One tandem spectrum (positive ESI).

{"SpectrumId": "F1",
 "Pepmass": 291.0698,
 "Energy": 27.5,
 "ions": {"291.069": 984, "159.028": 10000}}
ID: Tentatively Inosine, O=c1nc[nH]c2c1ncn2C1OC(CO)C(O)C1O or a related isomer (C10H12N4O5, [M+Na]+).
Peak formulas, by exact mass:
  m/z 159.028 C5H4N4NaO+
  m/z 291.069 C10H12N4NaO5+ precursor
Structure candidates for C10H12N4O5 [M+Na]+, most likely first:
  Inosine, O=c1nc[nH]c2c1ncn2C1OC(CO)C(O)C1O, p=41%
  something else, p=59%
